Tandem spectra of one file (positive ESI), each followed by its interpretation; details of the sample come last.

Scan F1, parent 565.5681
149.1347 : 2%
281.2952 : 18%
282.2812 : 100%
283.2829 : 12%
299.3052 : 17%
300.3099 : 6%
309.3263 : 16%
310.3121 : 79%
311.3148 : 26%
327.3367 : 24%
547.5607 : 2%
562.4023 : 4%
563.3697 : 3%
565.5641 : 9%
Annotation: [M+H]+ of C36H72N2O2; probably N-[2-(hexadecanoylamino)ethyl]octadecanamide, CCCCCCCCCCCCCCCCCC(=O)NCCNC(=O)CCCCCCCCCCCCCCC or a near isomer. Likely class: Fatty Acyls. Estimated probability 0.73. Retention time: 10.6 min.
Ranked candidates for C36H72N2O2 [M+H]+: N-[2-(hexadecanoylamino)ethyl]octadecanamide, CCCCCCCCCCCCCCCCCC(=O)NCCNC(=O)CCCCCCCCCCCCCCC 0.73; other 0.27
Peak formulas, by exact mass: 281.2952 = C18H37N2+; 282.2812 = C18H36NO+; 299.3052 = C18H39N2O+; 309.3263 = C20H41N2+; 310.3121 = C20H40NO+; 327.3367 = C20H43N2O+; 565.5641 = precursor

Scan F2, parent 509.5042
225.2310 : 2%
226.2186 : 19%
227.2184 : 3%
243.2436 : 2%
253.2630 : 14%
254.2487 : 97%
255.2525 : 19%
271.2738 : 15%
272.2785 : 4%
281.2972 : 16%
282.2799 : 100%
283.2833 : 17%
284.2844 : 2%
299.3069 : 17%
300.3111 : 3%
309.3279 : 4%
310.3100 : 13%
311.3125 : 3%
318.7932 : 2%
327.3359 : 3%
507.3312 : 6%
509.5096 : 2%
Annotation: Tentatively N-[2-(tetradecanoylamino)ethyl]hexadecanamide, CCCCCCCCCCCCCCCC(=O)NCCNC(=O)CCCCCCCCCCCCC or a related isomer (C32H64N2O2, [M+H]+). Likely class: Fatty Acyls. Estimated probability 0.50. Retention time: 10.7 min.
Ranked candidates for C32H64N2O2 [M+H]+: N-[2-(tetradecanoylamino)ethyl]hexadecanamide, CCCCCCCCCCCCCCCC(=O)NCCNC(=O)CCCCCCCCCCCCC 0.50; other 0.50
Peak formulas, by exact mass: 226.2186 = C14H28NO+; 254.2487 = C16H32NO+; 271.2738 = C16H35N2O+; 281.2972 = C18H37N2+; 282.2799 = C18H36NO+; 299.3069 = C18H39N2O+; 310.3100 = C20H40NO+ (loss of C12H25NO); 509.5096 = precursor

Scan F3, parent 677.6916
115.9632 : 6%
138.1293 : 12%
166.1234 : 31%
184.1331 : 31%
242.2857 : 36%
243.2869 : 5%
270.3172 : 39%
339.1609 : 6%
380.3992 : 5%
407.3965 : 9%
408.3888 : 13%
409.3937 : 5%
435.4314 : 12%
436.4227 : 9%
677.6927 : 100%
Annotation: Ranked ion formulas (unconfirmed): C44H89N2O2+ 0.30. By mass alone: 166.1234 C10H16NO+. Retention time: 10.7 min.

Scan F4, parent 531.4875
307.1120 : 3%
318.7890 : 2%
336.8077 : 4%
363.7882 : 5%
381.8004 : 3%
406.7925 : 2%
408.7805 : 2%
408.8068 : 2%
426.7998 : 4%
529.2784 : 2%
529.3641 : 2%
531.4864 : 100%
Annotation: The ion is C32H64N2NaO2+. This ion alone may not settle the call. Retention time: 10.7 min.

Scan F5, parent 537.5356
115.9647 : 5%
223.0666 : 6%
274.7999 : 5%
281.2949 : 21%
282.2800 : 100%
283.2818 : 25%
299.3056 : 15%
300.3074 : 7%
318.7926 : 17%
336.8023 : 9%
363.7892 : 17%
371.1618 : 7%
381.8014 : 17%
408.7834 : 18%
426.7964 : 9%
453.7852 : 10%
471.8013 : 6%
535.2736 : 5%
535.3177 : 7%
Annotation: Tentatively N-[2-(hexadecanoylamino)ethyl]hexadecanamide, CCCCCCCCCCCCCCCC(=O)NCCNC(=O)CCCCCCCCCCCCCCC or a related isomer (C34H68N2O2, [M+H]+). Estimated probability 0.64. Retention time: 11.0 min.
Ranked candidates for C34H68N2O2 [M+H]+: N-[2-(hexadecanoylamino)ethyl]hexadecanamide, CCCCCCCCCCCCCCCC(=O)NCCNC(=O)CCCCCCCCCCCCCCC 0.64; other 0.36
Peak formulas, by exact mass: 281.2949 = C18H37N2+; 282.2800 = C18H36NO+; 299.3056 = C18H39N2O+

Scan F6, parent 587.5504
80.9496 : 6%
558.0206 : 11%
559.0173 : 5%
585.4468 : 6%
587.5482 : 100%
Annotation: Likely inorganic or metal-containing ion. A better scan would help confirm this. Estimated probability 0.78. Retention time: 11.1 min.

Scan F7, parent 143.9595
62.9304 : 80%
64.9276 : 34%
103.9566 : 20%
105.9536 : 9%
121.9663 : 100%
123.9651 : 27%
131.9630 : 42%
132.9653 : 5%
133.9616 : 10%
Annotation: Likely inorganic or metal-containing ion. Estimated probability 0.80. Retention time: 11.1 min.

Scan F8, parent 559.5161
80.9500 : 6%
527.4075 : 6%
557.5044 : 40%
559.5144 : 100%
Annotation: Likely inorganic or metal-containing ion. A better scan would help confirm this. Estimated probability 0.76. Retention time: 11.2 min.

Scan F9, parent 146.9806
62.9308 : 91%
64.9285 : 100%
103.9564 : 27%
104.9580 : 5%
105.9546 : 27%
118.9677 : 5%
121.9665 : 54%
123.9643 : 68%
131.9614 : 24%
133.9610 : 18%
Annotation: Likely inorganic or metal-containing ion. Estimated probability 0.80. Retention time: 11.5 min.

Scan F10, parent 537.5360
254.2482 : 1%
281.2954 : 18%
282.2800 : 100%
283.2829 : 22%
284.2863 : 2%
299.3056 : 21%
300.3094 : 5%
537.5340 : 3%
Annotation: Tentatively N-[2-(hexadecanoylamino)ethyl]hexadecanamide, CCCCCCCCCCCCCCCC(=O)NCCNC(=O)CCCCCCCCCCCCCCC or a related isomer (C34H68N2O2, [M+H]+). Likely class: Fatty Acyls. Estimated probability 0.68. Retention time: 11.6 min.
Ranked candidates for C34H68N2O2 [M+H]+: N-[2-(hexadecanoylamino)ethyl]hexadecanamide, CCCCCCCCCCCCCCCC(=O)NCCNC(=O)CCCCCCCCCCCCCCC 0.68; other 0.32
Peak formulas, by exact mass: 281.2954 = C18H37N2+; 282.2800 = C18H36NO+; 299.3056 = C18H39N2O+; 537.5340 = precursor

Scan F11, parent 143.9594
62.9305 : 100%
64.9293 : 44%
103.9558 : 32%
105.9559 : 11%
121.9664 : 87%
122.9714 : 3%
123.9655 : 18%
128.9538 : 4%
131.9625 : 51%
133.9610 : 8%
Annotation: Likely inorganic or metal-containing ion. Estimated probability 0.80. Retention time: 11.6 min.

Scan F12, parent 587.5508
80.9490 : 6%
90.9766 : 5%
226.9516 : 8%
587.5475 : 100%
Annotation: Likely inorganic or metal-containing ion. Estimated probability 0.80. Retention time: 11.6 min.

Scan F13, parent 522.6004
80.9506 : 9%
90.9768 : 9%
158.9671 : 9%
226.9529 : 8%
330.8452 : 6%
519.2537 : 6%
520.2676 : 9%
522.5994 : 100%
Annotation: Likely inorganic or metal-containing ion. Estimated probability 0.80. Retention time: 12.0 min.

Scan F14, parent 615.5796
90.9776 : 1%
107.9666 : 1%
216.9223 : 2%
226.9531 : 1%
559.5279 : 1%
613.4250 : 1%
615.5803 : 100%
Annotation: The ion is C38H76N2NaO2+. This ion alone may not settle the call. Retention time: 12.1 min.

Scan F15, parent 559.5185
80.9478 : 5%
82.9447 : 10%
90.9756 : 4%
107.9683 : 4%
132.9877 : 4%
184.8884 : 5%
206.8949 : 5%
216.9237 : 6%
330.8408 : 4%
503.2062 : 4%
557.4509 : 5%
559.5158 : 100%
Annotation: Likely inorganic or metal-containing ion. Estimated probability 0.65. Retention time: 12.1 min.

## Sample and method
Species: Acinonyx jubatus
MS platform: maXis
Preparation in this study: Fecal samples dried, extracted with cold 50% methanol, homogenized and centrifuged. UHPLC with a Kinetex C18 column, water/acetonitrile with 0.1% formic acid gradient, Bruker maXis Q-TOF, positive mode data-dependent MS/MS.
Run details: method: C18 UHPLC, maXis Q-TOF, positive mode; material: feces; treatment: diet transition phase 2; extract: 50% methanol
Title: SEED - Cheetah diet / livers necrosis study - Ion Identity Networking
